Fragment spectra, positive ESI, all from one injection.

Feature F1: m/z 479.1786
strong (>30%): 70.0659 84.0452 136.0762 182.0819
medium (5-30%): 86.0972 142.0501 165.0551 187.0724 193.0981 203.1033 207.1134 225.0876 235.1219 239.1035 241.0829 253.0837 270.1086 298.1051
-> Small ions: 142.0501 C6H8NO3+, 136.0762 C8H10NO+, 86.0972 C5H12N+, 84.0452 C4H6NO+, 70.0659 C4H8N+. RT 6.5 min.

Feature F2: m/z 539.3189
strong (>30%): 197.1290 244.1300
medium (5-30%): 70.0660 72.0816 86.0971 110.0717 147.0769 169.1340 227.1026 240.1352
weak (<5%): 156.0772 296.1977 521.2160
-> Tentatively CC(C)C(N)C(=O)N1CCCC1C(=O)NC(C(=O)N1CCCC1C(=O)NC(CCC(N)=O)C(=O)O)C(C)C or a related isomer (C25H42N6O7, [M+H]+). (p = 0.61). RT 6.5 min.
Annotated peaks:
- 70.0660: C4H8N+
- 72.0816: C4H10N+
- 86.0971: C5H12N+
- 110.0717: C5H8N3+
- 147.0769: C5H11N2O3+
- 169.1340: C9H17N2O+
- 197.1290: C10H17N2O2+
- 240.1352: C11H18N3O3+
- 244.1300: C10H18N3O4+
Structure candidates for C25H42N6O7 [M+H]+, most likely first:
- CC(C)C(N)C(=O)N1CCCC1C(=O)NC(C(=O)N1CCCC1C(=O)NC(CCC(N)=O)C(=O)O)C(C)C (61%)
- none of these (39%)

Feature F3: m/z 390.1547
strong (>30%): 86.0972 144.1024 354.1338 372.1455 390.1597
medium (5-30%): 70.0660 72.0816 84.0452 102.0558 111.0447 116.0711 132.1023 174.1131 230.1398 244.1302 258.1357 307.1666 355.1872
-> Neutral losses: H2O to 372.1455. Small ions: 174.1131 C8H16NO3+, 144.1024 C7H14NO2+, 132.1023 C6H14NO2+, 116.0711 C5H10NO2+, 111.0447 C6H7O2+, 102.0558 C4H8NO2+, 86.0972 C5H12N+, 84.0452 C4H6NO+, 72.0816 C4H10N+, 70.0660 C4H8N+. RT 6.5 min.

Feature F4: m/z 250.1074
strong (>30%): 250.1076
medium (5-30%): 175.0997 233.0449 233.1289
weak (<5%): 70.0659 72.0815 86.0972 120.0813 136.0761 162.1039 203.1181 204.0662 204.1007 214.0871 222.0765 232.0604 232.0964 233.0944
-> Best ion formula, uncertain: C13H16NO4+. Another ion of the same compound would help confirm this. RT 6.5 min.

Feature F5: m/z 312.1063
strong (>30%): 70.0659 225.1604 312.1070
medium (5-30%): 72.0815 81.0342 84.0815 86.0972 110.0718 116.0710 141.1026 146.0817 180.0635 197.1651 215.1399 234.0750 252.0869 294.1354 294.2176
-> Small ions: 146.0817 C6H12NO3+, 141.1026 C7H13N2O+, 116.0710 C5H10NO2+, 110.0718 C5H8N3+, 86.0972 C5H12N+, 84.0815 C5H10N+, 81.0342 C5H5O+, 72.0815 C4H10N+, 70.0659 C4H8N+. RT 6.5 min.

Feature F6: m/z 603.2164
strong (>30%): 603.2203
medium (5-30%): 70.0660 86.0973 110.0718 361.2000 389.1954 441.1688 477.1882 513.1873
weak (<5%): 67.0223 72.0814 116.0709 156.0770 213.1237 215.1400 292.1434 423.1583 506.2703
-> Small ions: 156.0770 C6H10N3O2+, 116.0709 C5H10NO2+, 110.0718 C5H8N3+, 86.0973 C5H12N+, 72.0814 C4H10N+, 70.0660 C4H8N+. RT 6.5 min.

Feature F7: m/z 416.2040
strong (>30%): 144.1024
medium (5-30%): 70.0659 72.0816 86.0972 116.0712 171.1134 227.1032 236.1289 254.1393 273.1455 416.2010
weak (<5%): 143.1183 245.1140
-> Best ion formula, uncertain: C18H30N3O8+. (p = 0.61). RT 6.5 min.
Annotated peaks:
- 70.0659: C4H8N+
- 72.0816: C4H10N+
- 86.0972: C5H12N+
- 116.0712: C5H10NO2+
- 143.1183: C7H15N2O+
- 144.1024: C7H14NO2+
- 171.1134: C8H15N2O2+
- 227.1032: C10H15N2O4+ (loss of C8H15NO4)
- 236.1289: C13H18NO3+ (loss of C5H12N2O5)
- 254.1393: C13H20NO4+ (loss of C5H10N2O4)
- 273.1455: C12H21N2O5+ (loss of C6H9NO3)
- 416.2010: C18H30N3O8+ precursor

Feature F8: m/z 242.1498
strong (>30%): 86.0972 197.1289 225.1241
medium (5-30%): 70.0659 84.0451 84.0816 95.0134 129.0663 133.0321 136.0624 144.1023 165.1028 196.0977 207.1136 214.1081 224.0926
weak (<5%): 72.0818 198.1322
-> Tentatively CC(C)CC1NC(=O)C(CCC(N)=O)NC1=O or a related isomer (C11H19N3O3, [M+H]+). Likely class: Carboxylic acids and derivatives. (p = 0.58). RT 6.5 min.
Annotated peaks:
- 70.0659: C4H8N+ (loss of C7H12N2O3)
- 84.0451: C4H6NO+ (loss of C7H14N2O2)
- 84.0816: C5H10N+ (loss of C6H10N2O3)
- 86.0972: C5H12N+ (loss of C6H8N2O3)
- 95.0134: C5H3O2+ (loss of C6H17N3O)
- 129.0663: C5H9N2O2+ (loss of C6H11NO)
- 144.1023: C7H14NO2+ (loss of C4H6N2O)
- 165.1028: C9H13N2O+ (loss of C2H7NO2)
- 196.0977: C10H14NO3+ (loss of CH6N2)
- 197.1289: C10H17N2O2+ (loss of CH3NO)
- 207.1136: C11H15N2O2+ (loss of H2O + NH3)
- 225.1241: C11H17N2O3+ (loss of NH3)
Structure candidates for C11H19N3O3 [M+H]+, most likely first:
- CC(C)CC1NC(=O)C(CCC(N)=O)NC1=O (58%)
- 3-(5-butan-2-yl-3,6-dioxopiperazin-2-yl)propanamide, CCC(C)C1NC(=O)C(CCC(N)=O)NC1=O (in silico) (3%)
- none of these (39%)

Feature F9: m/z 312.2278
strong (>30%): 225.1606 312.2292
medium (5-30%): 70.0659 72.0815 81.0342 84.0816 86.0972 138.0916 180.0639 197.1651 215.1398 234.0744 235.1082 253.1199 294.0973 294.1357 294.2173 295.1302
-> Best ion formula, uncertain: C16H30N3O3+. (p = 0.82). RT 6.5 min.
Annotated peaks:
- 70.0659: C4H8N+
- 72.0815: C4H10N+
- 81.0342: C5H5O+
- 84.0816: C5H10N+
- 86.0972: C5H12N+
- 138.0916: C8H12NO+ (loss of C8H18N2O2)
- 197.1651: C11H21N2O+ (loss of C5H9NO2)
- 215.1398: C10H19N2O3+ (loss of C6H11N)
- 225.1606: C12H21N2O2+ (loss of C4H9NO)
- 312.2292: C16H30N3O3+ precursor

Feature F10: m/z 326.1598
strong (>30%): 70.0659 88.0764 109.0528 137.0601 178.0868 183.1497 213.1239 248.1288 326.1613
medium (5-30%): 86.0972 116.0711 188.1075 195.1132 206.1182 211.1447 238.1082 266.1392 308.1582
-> Best ion formula, uncertain: C16H24NO6+. (p = 0.72). RT 6.5 min.
Annotated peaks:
- 70.0659: C4H8N+
- 86.0972: C5H12N+
- 88.0764: C4H10NO+
- 109.0528: C6H7NO+•
- 116.0711: C5H10NO2+
- 137.0601: C8H9O2+ (loss of C8H15NO4)
- 178.0868: C10H12NO2+ (loss of C6H12O4)
- 188.1075: C12H14NO+ (loss of C4H10O5)
- 206.1182: C12H16NO2+ (loss of C4H8O4)
- 238.1082: C12H16NO4+ (loss of C4H8O2)
- 248.1288: C14H18NO3+ (loss of C2H6O3)
- 266.1392: C14H20NO4+ (loss of C2H4O2)
- 326.1613: C16H24NO6+ precursor

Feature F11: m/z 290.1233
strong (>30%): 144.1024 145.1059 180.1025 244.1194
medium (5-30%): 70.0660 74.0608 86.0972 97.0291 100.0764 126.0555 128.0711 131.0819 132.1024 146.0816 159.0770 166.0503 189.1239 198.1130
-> C12H20NO7+; most likely C12H19NO7 as [M+H]+. No structure assigned. (p = 0.85). RT 6.5 min.
Annotated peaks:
- 70.0660: C4H8N+
- 74.0608: C3H8NO+
- 86.0972: C5H12N+
- 97.0291: C5H5O2+ (loss of C7H15NO5)
- 100.0764: C5H10NO+ (loss of C7H10O6)
- 126.0555: C6H8NO2+ (loss of C6H12O5)
- 128.0711: C6H10NO2+ (loss of C6H10O5)
- 132.1024: C6H14NO2+ (loss of C6H6O5)
- 144.1024: C7H14NO2+ (loss of C5H6O5)
- 146.0816: C6H12NO3+ (loss of C6H8O4)
- 180.1025: C10H14NO2+ (loss of C2H6O5)
- 198.1130: C10H16NO3+ (loss of C2H4O4)
- 244.1194: C11H18NO5+ (loss of CH2O2)

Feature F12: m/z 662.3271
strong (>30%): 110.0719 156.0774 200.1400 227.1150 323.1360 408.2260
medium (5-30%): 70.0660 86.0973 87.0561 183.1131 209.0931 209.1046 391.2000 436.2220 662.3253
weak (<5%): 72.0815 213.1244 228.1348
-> Small ions: 156.0774 C6H10N3O2+, 110.0719 C5H8N3+, 87.0561 C3H7N2O+, 86.0973 C5H12N+, 70.0660 C4H8N+. RT 6.5 min.

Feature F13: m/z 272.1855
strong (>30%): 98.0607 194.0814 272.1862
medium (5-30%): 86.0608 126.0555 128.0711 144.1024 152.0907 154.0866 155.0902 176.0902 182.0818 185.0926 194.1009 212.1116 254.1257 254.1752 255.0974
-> Neutral losses: H2O to 254.1752. Small ions: 154.0866 C8H12NO2+, 144.1024 C7H14NO2+, 128.0711 C6H10NO2+, 126.0555 C6H8NO2+, 98.0607 C5H8NO+, 86.0608 C4H8NO+. RT 6.5 min.

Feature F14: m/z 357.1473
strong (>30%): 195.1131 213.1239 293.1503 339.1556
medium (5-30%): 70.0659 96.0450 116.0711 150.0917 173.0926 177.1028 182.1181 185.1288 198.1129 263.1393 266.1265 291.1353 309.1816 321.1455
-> Small ions: 173.0926 C7H13N2O3+, 150.0917 C9H12NO+, 116.0711 C5H10NO2+, 96.0450 C5H6NO+, 70.0659 C4H8N+. RT 6.5 min.

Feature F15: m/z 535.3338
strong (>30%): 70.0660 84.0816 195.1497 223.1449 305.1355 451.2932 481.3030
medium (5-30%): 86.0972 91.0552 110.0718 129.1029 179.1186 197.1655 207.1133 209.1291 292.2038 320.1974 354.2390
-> Small ions: 129.1029 C6H13N2O+, 110.0718 C5H8N3+, 91.0552 C7H7+, 86.0972 C5H12N+, 84.0816 C5H10N+, 70.0660 C4H8N+. RT 6.5 min.

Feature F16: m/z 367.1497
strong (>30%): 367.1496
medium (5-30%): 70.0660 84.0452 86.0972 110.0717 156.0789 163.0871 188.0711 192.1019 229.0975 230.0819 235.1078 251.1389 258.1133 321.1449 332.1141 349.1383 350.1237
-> Likely 1-beta-D-Glucopyranosyl-L-tryptophan, NC(Cc1cn(C2OC(CO)C(O)C(O)C2O)c2ccccc12)C(=O)O or a close isomer (C17H22N2O7, [M+H]+). (p = 0.70). RT 6.5 min.
Annotated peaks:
- 70.0660: C4H8N+
- 84.0452: C4H6NO+
- 86.0972: C5H12N+
- 163.0871: C9H11N2O+
- 188.0711: C11H10NO2+ (loss of C6H13NO5)
- 192.1019: C11H14NO2+ (loss of C6H9NO5)
- 229.0975: C13H13N2O2+ (loss of C4H10O5)
- 230.0819: C13H12NO3+ (loss of C4H11NO4)
- 235.1078: C12H15N2O3+ (loss of C5H8O4)
- 258.1133: C15H16NO3+ (loss of C2H7NO4)
- 321.1449: C16H21N2O5+ (loss of CH2O2)
- 332.1141: C17H18NO6+ (loss of H2O + NH3)
- 367.1496: C17H23N2O7+ precursor
Structure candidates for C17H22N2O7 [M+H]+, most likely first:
- Tryptophan 2-C-mannoside, NC(Cc1c(C2OC(CO)C(O)C(O)C2O)[nH]c2ccccc12)C(=O)O (5%)
- 1-beta-D-Glucopyranosyl-L-tryptophan, NC(Cc1cn(C2OC(CO)C(O)C(O)C2O)c2ccccc12)C(=O)O (5%)
- none of these (90%)

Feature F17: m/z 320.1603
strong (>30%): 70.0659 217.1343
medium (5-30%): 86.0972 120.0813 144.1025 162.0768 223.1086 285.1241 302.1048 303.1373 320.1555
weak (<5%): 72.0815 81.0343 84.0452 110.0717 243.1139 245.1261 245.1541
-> Tentatively Pro-Phe-Gly, O=C(O)CNC(=O)C(Cc1ccccc1)NC(=O)C1CCCN1 or a related isomer (C16H21N3O4, [M+H]+). Likely class: Polypeptides. (p = 0.51). RT 6.5 min.
Annotated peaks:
- 70.0659: C4H8N+
- 72.0815: C4H10N+
- 86.0972: C5H12N+
- 120.0813: C8H10N+
- 144.1025: C7H14NO2+ (loss of C9H8N2O2)
- 162.0768: C6H12NO4+ (loss of C10H10N2)
- 217.1343: C13H17N2O+ (loss of C3H5NO3)
- 223.1086: C11H15N2O3+ (loss of C5H7NO)
- 285.1241: C16H17N2O3+ (loss of H2O + NH3)
Structure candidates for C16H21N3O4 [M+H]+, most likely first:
- Pro-Phe-Gly, O=C(O)CNC(=O)C(Cc1ccccc1)NC(=O)C1CCCN1 (37%)
- none of these (63%)

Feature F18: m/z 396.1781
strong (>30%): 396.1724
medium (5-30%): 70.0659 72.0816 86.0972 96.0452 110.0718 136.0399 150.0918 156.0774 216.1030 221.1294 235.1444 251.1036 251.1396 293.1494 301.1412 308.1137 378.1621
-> Small ions: 156.0774 C6H10N3O2+, 150.0918 C9H12NO+, 110.0718 C5H8N3+, 96.0452 C5H6NO+, 86.0972 C5H12N+, 72.0816 C4H10N+, 70.0659 C4H8N+. RT 6.5 min.

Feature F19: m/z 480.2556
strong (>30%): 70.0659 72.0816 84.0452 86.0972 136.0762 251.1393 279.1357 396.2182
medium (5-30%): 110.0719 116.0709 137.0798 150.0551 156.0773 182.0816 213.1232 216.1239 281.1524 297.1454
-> Small ions: 156.0773 C6H10N3O2+, 136.0762 C8H10NO+, 116.0709 C5H10NO2+, 110.0719 C5H8N3+, 86.0972 C5H12N+, 84.0452 C4H6NO+, 72.0816 C4H10N+, 70.0659 C4H8N+. RT 6.5 min.

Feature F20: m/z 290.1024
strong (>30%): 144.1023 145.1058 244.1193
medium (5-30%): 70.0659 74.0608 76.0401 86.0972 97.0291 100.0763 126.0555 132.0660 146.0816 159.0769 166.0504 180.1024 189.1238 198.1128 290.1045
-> Best ion formula, uncertain: C15H16NO5+. RT 6.5 min.

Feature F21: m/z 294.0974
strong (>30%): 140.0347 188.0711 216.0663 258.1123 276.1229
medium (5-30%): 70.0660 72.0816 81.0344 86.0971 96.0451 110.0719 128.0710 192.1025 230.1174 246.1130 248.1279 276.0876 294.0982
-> C14H16NO6+; most likely C14H15NO6 as [M+H]+. No structure assigned. (p = 0.72). RT 6.5 min.
Annotated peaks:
- 70.0660: C4H8N+
- 72.0816: C4H10N+
- 81.0344: C5H5O+
- 96.0451: C5H6NO+ (loss of C9H10O5)
- 128.0710: C6H10NO2+ (loss of C8H6O4)
- 140.0347: C6H6NO3+ (loss of C8H10O3)
- 188.0711: C11H10NO2+ (loss of C3H6O4)
- 192.1025: C11H14NO2+ (loss of C3H2O4)
- 216.0663: C12H10NO3+ (loss of C2H6O3)
- 276.0876: C14H14NO5+ (loss of H2O)
- 294.0982: C14H16NO6+ precursor

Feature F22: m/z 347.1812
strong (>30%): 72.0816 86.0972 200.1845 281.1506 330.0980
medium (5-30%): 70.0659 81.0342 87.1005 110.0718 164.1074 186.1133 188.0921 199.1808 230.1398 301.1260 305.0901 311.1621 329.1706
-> Best ion formula, uncertain: C15H27N2O7+. Another ion of the same compound would help confirm this. (p = 0.84). RT 6.5 min.
Annotated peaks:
- 70.0659: C4H8N+
- 72.0816: C4H10N+
- 81.0342: C5H5O+
- 86.0972: C5H12N+
- 164.1074: C10H14NO+ (loss of C5H13NO6)
- 186.1133: C9H16NO3+ (loss of C6H11NO4)
- 188.0921: C8H14NO4+ (loss of C7H13NO3)
- 199.1808: C11H23N2O+ (loss of C4H4O6)
- 230.1398: C11H20NO4+ (loss of C4H7NO3)
- 281.1506: C14H21N2O4+ (loss of CH6O3)
- 311.1621: C15H23N2O5+ (loss of 2 H2O)

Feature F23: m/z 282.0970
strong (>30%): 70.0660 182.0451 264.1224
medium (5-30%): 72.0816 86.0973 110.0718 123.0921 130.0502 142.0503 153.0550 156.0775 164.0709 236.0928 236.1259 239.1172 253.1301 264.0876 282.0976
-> C13H16NO6+; most likely C13H15NO6 as [M+H]+. No structure assigned. (p = 0.72). RT 6.5 min.
Annotated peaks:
- 70.0660: C4H8N+
- 72.0816: C4H10N+
- 86.0973: C5H12N+ (loss of C8H4O6)
- 130.0502: C5H8NO3+ (loss of C8H8O3)
- 142.0503: C6H8NO3+ (loss of C7H8O3)
- 153.0550: C8H9O3+ (loss of C5H7NO3)
- 164.0709: C9H10NO2+ (loss of C4H6O4)
- 182.0451: C8H8NO4+ (loss of C5H8O2)
- 236.0928: C12H14NO4+ (loss of CH2O2)
- 264.0876: C13H14NO5+ (loss of H2O)
- 282.0976: C13H16NO6+ precursor

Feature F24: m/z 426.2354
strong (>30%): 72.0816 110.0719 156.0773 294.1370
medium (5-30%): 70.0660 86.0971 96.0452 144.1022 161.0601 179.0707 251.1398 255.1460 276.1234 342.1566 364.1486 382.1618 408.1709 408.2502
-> Small ions: 156.0773 C6H10N3O2+, 144.1022 C7H14NO2+, 110.0719 C5H8N3+, 96.0452 C5H6NO+, 86.0971 C5H12N+, 72.0816 C4H10N+, 70.0660 C4H8N+. RT 6.5 min.

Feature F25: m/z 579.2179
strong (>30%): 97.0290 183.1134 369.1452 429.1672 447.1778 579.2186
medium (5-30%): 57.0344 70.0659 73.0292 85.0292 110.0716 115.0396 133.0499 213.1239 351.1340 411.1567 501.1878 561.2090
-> Neutral losses: H2O to 561.2090, C5H8O4 to 447.1778. Ranked ion formulas (unconfirmed): C27H35N2O12+, score 0.77. If right, neutral C27H34N2O12, [M+H]+. Under C27H35N2O12+: assigned ions: 561.2090 C27H33N2O11+, 501.1878 C25H29N2O9+, 447.1778 C22H27N2O8+, 429.1672 C22H25N2O7+, 411.1567 C22H23N2O6+, 369.1452 C20H21N2O5+, 213.1239 C10H17N2O3+, 183.1134 C9H15N2O2+, 133.0499 C5H9O4+, 115.0396 C5H7O3+, 97.0290 C5H5O2+, 85.0292 C4H5O2+, 73.0292 C3H5O2+, 70.0659 C4H8N+, 57.0344 C3H5O+. RT 6.5 min.

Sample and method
Source given for the study: cereal vinegar sediment (food)
Instrument: Q Exactive HF-X
Preparation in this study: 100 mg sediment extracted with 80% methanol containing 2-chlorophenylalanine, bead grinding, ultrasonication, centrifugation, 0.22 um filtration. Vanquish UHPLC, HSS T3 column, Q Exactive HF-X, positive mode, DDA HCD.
Method: positive mode, HSS T3, Q Exactive HF-X
Material: cereal vinegar sediment
Extract: 80% methanol
Title: LC-MS raw data for cereal vinegar sediments
Accession: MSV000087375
